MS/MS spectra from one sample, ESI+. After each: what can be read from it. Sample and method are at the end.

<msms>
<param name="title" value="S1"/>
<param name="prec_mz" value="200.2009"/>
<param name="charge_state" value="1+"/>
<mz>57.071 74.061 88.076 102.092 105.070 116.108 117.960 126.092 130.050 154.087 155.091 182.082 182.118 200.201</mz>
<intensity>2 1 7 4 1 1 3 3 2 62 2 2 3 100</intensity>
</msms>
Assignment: Likely formula C12H25NO ([M+H]+, ion C12H26NO+). Eluted at 13.9 min.

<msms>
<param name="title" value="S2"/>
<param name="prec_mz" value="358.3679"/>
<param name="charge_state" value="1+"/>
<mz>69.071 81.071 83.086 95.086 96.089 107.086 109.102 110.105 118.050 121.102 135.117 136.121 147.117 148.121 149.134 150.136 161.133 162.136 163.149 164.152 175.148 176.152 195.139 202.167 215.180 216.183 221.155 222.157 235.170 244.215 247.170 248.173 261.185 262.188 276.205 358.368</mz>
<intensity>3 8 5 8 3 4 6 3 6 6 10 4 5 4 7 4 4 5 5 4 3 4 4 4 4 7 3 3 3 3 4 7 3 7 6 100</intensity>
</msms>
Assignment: Tentative composition C22H48NO2+. Eluted at 14.0 min.

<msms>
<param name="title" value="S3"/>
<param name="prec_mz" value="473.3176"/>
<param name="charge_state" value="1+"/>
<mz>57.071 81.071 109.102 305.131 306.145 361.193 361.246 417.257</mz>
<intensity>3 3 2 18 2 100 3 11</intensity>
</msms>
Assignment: Likely formula C29H45O3P ([M+H]+, ion C29H46O3P+). Eluted at 14.0 min.
Possible structures for C29H45O3P [M+H]+ (probability): CC(C)(C)c1ccc(OP(C)(=O)Oc2ccc(C(C)(C)C)cc2C(C)(C)C)c(C(C)(C)C)c1 25%; bis(2,4-ditert-butylphenyl) methyl phosphite, COP(Oc1ccc(C(C)(C)C)cc1C(C)(C)C)Oc1ccc(C(C)(C)C)cc1C(C)(C)C 14%; Cc1cc(C(C)(C)C)c(OP(O)Oc2ccc(C(C)(C)C)cc2C(C)(C)C)c(C(C)(C)C)c1 11%; not listed 50%
Peak formulas, by exact mass: m/z 305.131 C17H22O3P+; m/z 361.193 C21H30O3P+; m/z 417.257 C25H38O3P+

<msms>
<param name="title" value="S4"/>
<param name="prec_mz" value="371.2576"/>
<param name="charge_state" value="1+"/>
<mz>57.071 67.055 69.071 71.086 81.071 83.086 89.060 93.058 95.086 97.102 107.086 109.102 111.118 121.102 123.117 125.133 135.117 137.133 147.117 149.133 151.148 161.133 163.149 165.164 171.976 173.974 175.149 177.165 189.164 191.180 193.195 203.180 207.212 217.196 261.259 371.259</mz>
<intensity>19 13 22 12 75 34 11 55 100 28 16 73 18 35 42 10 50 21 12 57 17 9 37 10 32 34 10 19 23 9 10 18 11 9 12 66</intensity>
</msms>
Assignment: Tentative composition C24H35O3+. Eluted at 14.0 min.
Peak formulas, by exact mass: m/z 57.071 C4H9+; m/z 67.055 C5H7+; m/z 69.071 C5H9+; m/z 71.086 C5H11+; m/z 81.071 C6H9+; m/z 83.086 C6H11+; m/z 95.086 C7H11+; m/z 97.102 C7H13+; m/z 107.086 C8H11+; m/z 109.102 C8H13+; m/z 111.118 C8H15+; m/z 121.102 C9H13+; m/z 123.117 C9H15+; m/z 125.133 C9H17+; m/z 135.117 C10H15+; m/z 137.133 C10H17+; m/z 147.117 C11H15+; m/z 149.133 C11H17+; m/z 151.148 C11H19+; m/z 161.133 C12H17+; m/z 163.149 C12H19+; m/z 165.164 C12H21+; m/z 175.149 C13H19+; m/z 177.165 C13H21+; m/z 189.164 C14H21+; m/z 191.180 C14H23+; m/z 203.180 C15H23+; m/z 207.212 C15H27+; m/z 217.196 C16H25+; m/z 371.259 C24H35O3+ (precursor)

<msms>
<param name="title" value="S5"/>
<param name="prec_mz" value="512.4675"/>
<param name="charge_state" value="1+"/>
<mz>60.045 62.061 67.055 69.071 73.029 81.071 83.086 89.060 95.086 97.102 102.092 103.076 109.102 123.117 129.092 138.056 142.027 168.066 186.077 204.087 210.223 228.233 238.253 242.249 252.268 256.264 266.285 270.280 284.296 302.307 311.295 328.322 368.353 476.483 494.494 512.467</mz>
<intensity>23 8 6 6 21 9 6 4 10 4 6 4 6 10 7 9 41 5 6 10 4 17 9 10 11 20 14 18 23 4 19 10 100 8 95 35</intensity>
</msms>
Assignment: Tentative composition C31H62NO4+. Eluted at 13.9 min.
Peak formulas, by exact mass: m/z 60.045 C2H6NO+; m/z 62.061 C2H8NO+; m/z 67.055 C5H7+; m/z 69.071 C5H9+; m/z 73.029 C3H5O2+; m/z 81.071 C6H9+; m/z 83.086 C6H11+; m/z 95.086 C7H11+; m/z 97.102 C7H13+; m/z 102.092 C5H12NO+; m/z 103.076 C5H11O2+; m/z 109.102 C8H13+; m/z 123.117 C9H15+; m/z 129.092 C7H13O2+; m/z 138.056 C7H8NO2+; m/z 228.233 C14H30NO+; m/z 238.253 C16H32N+; m/z 242.249 C15H32NO+; m/z 256.264 C16H34NO+; m/z 266.285 C18H36N+; m/z 270.280 C17H36NO+; m/z 284.296 C18H38NO+; m/z 302.307 C18H40NO2+; m/z 311.295 C20H39O2+; m/z 328.322 C20H42NO2+; m/z 368.353 C23H46NO2+; m/z 512.467 C31H62NO4+ (precursor)

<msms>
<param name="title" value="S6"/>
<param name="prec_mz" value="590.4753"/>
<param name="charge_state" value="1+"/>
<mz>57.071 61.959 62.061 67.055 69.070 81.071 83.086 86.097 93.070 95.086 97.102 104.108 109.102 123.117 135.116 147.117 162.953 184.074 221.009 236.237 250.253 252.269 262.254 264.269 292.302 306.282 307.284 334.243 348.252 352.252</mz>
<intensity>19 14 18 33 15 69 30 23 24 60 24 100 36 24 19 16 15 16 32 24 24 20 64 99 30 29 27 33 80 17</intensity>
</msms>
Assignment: By mass alone: 147.117 C11H15+, 123.117 C9H15+, 109.102 C8H13+, 104.108 C5H14NO+, 97.102 C7H13+, 95.086 C7H11+, 93.070 C7H9+, 86.097 C5H12N+, 83.086 C6H11+, 69.070 C5H9+, 67.055 C5H7+, 62.061 C2H8NO+, 57.071 C4H9+. Possible markers: 104.108 (choline). Formula: undetermined. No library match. Eluted at 13.9 min.

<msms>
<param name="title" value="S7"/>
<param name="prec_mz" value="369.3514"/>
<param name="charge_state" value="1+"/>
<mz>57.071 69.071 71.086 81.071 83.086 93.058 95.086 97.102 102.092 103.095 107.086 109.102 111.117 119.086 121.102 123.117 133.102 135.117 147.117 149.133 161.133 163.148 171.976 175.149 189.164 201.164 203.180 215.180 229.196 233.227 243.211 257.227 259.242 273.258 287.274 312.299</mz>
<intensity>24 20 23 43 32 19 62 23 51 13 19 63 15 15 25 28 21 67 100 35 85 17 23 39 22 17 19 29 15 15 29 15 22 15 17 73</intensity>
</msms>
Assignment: By mass alone: 163.148 C12H19+, 161.133 C12H17+, 149.133 C11H17+, 147.117 C11H15+, 135.117 C10H15+, 133.102 C10H13+, 123.117 C9H15+, 121.102 C9H13+, 119.086 C9H11+, 111.117 C8H15+, 109.102 C8H13+, 107.086 C8H11+, 102.092 C5H12NO+, 97.102 C7H13+, 95.086 C7H11+, 83.086 C6H11+, 81.071 C6H9+, 71.086 C5H11+, 69.071 C5H9+, 57.071 C4H9+. Formula: undetermined. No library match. Eluted at 14.0 min.

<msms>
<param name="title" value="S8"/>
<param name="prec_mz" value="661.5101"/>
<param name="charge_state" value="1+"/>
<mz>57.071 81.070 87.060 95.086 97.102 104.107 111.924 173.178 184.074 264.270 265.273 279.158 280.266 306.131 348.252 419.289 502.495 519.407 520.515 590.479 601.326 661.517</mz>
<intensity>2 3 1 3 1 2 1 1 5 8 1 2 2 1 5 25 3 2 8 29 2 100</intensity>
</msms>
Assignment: By mass alone: 104.107 C5H14NO+, 95.086 C7H11+, 81.070 C6H9+. Formula: undetermined. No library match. Eluted at 14.0 min.

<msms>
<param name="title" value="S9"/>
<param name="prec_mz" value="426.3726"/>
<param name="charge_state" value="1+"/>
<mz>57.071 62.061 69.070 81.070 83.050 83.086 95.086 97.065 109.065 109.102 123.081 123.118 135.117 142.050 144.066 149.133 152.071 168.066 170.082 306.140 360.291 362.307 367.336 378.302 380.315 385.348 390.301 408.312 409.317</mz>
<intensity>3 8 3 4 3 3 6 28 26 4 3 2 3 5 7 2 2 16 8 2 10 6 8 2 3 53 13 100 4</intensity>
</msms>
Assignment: Tentative composition C29H48NO+. This ion alone may not settle the call. Some main peaks are unassigned, so the spectrum may be mixed. Eluted at 13.9 min.

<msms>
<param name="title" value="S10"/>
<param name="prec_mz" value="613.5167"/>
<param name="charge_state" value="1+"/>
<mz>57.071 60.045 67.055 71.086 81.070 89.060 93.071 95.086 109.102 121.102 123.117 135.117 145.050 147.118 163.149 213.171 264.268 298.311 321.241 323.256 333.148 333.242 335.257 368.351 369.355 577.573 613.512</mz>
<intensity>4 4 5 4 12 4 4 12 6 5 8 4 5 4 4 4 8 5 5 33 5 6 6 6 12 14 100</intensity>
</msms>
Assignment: By mass alone: 163.149 C12H19+, 135.117 C10H15+, 123.117 C9H15+, 121.102 C9H13+, 109.102 C8H13+, 95.086 C7H11+, 93.071 C7H9+, 89.060 C4H9O2+, 81.070 C6H9+, 71.086 C5H11+, 67.055 C5H7+, 60.045 C2H6NO+. Formula: undetermined. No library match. Eluted at 14.0 min.

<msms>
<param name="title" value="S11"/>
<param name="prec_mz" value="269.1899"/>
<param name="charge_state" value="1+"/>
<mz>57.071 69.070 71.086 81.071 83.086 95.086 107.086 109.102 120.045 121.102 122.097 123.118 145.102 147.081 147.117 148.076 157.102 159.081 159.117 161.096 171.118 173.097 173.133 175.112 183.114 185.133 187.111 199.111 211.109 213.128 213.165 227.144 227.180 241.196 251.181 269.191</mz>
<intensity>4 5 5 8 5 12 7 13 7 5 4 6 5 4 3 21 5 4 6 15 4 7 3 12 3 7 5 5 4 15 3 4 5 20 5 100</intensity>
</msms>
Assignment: The ion is C19H25O+. Eluted at 13.9 min.
Peak formulas, by exact mass: m/z 57.071 C4H9+; m/z 69.070 C5H9+; m/z 71.086 C5H11+; m/z 81.071 C6H9+; m/z 83.086 C6H11+; m/z 95.086 C7H11+; m/z 107.086 C8H11+; m/z 109.102 C8H13+; m/z 121.102 C9H13+; m/z 123.118 C9H15+; m/z 145.102 C11H13+; m/z 147.081 C10H11O+; m/z 147.117 C11H15+; m/z 157.102 C12H13+; m/z 159.081 C11H11O+; m/z 159.117 C12H15+; m/z 161.096 C11H13O+; m/z 171.118 C13H15+; m/z 173.097 C12H13O+; m/z 173.133 C13H17+; m/z 175.112 C12H15O+; m/z 185.133 C14H17+; m/z 213.128 C15H17O+; m/z 213.165 C16H21+; m/z 227.144 C16H19O+; m/z 227.180 C17H23+; m/z 241.196 C18H25+; m/z 251.181 C19H23+; m/z 269.191 C19H25O+ (precursor)

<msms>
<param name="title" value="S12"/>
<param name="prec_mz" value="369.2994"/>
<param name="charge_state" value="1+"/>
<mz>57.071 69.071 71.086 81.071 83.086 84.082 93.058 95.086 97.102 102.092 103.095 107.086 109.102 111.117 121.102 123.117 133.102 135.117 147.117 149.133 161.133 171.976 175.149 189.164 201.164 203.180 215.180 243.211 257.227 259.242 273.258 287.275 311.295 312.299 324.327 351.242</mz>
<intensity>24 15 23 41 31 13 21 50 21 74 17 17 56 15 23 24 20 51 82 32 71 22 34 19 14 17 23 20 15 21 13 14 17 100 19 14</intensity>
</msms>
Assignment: By mass alone: 161.133 C12H17+, 149.133 C11H17+, 147.117 C11H15+, 135.117 C10H15+, 133.102 C10H13+, 123.117 C9H15+, 121.102 C9H13+, 111.117 C8H15+, 109.102 C8H13+, 107.086 C8H11+, 102.092 C5H12NO+, 97.102 C7H13+, 95.086 C7H11+, 84.082 C5H10N+, 83.086 C6H11+, 81.071 C6H9+, 71.086 C5H11+, 69.071 C5H9+. Formula: undetermined. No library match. Eluted at 14.0 min.

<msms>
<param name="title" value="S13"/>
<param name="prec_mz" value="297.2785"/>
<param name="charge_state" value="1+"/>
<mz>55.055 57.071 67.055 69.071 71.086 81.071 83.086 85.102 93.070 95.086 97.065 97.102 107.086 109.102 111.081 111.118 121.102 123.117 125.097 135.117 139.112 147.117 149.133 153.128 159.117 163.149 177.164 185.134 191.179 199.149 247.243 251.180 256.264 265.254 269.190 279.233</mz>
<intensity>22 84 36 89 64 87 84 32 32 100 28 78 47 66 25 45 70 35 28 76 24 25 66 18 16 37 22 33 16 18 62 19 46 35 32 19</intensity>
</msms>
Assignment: Tentatively the lipid FA 18:1 methyl ester (C19H36O2, [M+H]+). Eluted at 13.9 min.
Peak formulas, by exact mass: m/z 55.055 C4H7+; m/z 57.071 C4H9+; m/z 67.055 C5H7+; m/z 69.071 C5H9+; m/z 71.086 C5H11+; m/z 81.071 C6H9+; m/z 83.086 C6H11+; m/z 85.102 C6H13+; m/z 93.070 C7H9+; m/z 95.086 C7H11+; m/z 97.065 C6H9O+; m/z 97.102 C7H13+; m/z 107.086 C8H11+; m/z 109.102 C8H13+; m/z 111.081 C7H11O+; m/z 111.118 C8H15+; m/z 121.102 C9H13+; m/z 123.117 C9H15+; m/z 125.097 C8H13O+; m/z 135.117 C10H15+; m/z 139.112 C9H15O+; m/z 147.117 C11H15+; m/z 149.133 C11H17+; m/z 153.128 C10H17O+; m/z 163.149 C12H19+; m/z 247.243 C18H31+; m/z 265.254 C18H33O+

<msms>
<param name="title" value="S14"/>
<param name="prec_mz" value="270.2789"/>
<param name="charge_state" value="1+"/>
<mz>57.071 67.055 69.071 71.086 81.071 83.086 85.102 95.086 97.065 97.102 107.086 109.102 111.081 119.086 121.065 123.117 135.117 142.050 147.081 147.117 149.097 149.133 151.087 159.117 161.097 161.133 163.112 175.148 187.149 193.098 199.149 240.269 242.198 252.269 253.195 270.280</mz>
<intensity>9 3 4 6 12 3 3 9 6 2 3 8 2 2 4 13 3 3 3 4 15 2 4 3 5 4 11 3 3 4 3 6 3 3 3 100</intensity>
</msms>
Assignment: Tentative composition C17H36NO+. Eluted at 14.0 min.
Peak formulas, by exact mass: m/z 57.071 C4H9+; m/z 67.055 C5H7+; m/z 69.071 C5H9+; m/z 71.086 C5H11+; m/z 81.071 C6H9+; m/z 83.086 C6H11+; m/z 85.102 C6H13+; m/z 95.086 C7H11+; m/z 97.065 C6H9O+; m/z 97.102 C7H13+; m/z 107.086 C8H11+; m/z 109.102 C8H13+; m/z 111.081 C7H11O+; m/z 123.117 C9H15+; m/z 135.117 C10H15+; m/z 240.269 C16H34N+; m/z 252.269 C17H34N+; m/z 270.280 C17H36NO+ (precursor)

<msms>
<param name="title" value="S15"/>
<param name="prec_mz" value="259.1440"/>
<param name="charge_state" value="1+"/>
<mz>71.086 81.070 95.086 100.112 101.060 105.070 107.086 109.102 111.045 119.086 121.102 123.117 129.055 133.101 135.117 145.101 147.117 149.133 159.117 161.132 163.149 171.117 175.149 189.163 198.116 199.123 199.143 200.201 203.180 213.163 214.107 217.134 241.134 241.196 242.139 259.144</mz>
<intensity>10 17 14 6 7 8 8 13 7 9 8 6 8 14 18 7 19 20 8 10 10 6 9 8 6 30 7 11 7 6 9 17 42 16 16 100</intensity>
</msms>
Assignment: Losses from the precursor: H2O to 241.134, C2H2O to 217.134, C2H4O2 to 199.123. By mass alone: 163.149 C12H19+, 159.117 C12H15+, 147.117 C11H15+, 145.101 C11H13+, 135.117 C10H15+, 133.101 C10H13+, 123.117 C9H15+, 121.102 C9H13+, 119.086 C9H11+, 111.045 C6H7O2+, 109.102 C8H13+, 107.086 C8H11+, 105.070 C8H9+, 101.060 C5H9O2+, 100.112 C6H14N+, 95.086 C7H11+, 81.070 C6H9+, 71.086 C5H11+. Formula: undetermined. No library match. Eluted at 13.9 min.

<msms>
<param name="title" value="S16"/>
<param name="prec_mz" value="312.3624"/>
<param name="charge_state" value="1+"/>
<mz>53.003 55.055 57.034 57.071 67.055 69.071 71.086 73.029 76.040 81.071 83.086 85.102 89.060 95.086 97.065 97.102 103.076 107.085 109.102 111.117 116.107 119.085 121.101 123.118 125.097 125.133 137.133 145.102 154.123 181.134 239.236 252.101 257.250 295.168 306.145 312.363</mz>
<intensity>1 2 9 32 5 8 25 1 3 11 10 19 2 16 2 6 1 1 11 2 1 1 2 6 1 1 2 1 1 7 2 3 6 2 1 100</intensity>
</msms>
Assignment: Tentative composition C21H46N+. Eluted at 14.0 min.
Peak formulas, by exact mass: m/z 55.055 C4H7+; m/z 57.071 C4H9+; m/z 69.071 C5H9+; m/z 71.086 C5H11+; m/z 83.086 C6H11+; m/z 85.102 C6H13+; m/z 97.102 C7H13+; m/z 111.117 C8H15+; m/z 312.363 C21H46N+ (precursor)

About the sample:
Source given for the study: cereal vinegar sediment (food)
Instrument: Q Exactive HF-X
Preparation in this study: 100 mg sediment extracted with 80% methanol containing 2-chlorophenylalanine, bead grinding, ultrasonication, centrifugation, 0.22 um filtration. Vanquish UHPLC, HSS T3 column, Q Exactive HF-X, positive mode, DDA HCD.
Extract: 80% methanol
Material: cereal vinegar sediment
Method: positive mode, HSS T3, Q Exactive HF-X
Dataset: LC-MS raw data for cereal vinegar sediments
Repository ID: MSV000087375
